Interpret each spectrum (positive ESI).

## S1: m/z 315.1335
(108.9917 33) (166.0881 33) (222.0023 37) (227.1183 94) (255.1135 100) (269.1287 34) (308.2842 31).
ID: Ion C17H19N2O4+, likely [M+H]+ of C17H18N2O4; structure open. tR 88 s. CE 50.

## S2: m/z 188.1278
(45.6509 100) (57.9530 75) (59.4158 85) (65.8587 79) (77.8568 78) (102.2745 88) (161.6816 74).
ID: Ion formula probably C9H18NO3+. A better scan would help confirm this. Some main peaks are unassigned, so the spectrum may be mixed. tR 88 s. CE 50.

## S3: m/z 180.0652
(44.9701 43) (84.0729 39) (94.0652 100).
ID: [M+H]+ of C9H9NO3; best candidate, uncertain: 4-Acetamidobenzoic acid, CC(=O)Nc1ccc(C(=O)O)cc1. Confidence 0.51. tR 88 s. CE 50.
Candidates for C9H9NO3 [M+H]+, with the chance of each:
  51% 4-Acetamidobenzoic acid, CC(=O)Nc1ccc(C(=O)O)cc1
  3% 6-methyl-6H-pyrido[1,2-c][1,3]oxazine-1,4-dione, CC1C=CN2C(=O)OCC(=O)C2=C1
  3% 3-acetamidobenzoic acid, CC(=O)Nc1cccc(C(=O)O)c1
  43% other
Peak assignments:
  94.0652 C6H8N+ loss of C3H2O3

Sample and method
Source: Homo sapiens (uninfected)
Instrument: Thermo Orbitrap Exploris 240
Health: uninfected
Time: 8 h
Material: red blood cells
Dose: 41 µM
This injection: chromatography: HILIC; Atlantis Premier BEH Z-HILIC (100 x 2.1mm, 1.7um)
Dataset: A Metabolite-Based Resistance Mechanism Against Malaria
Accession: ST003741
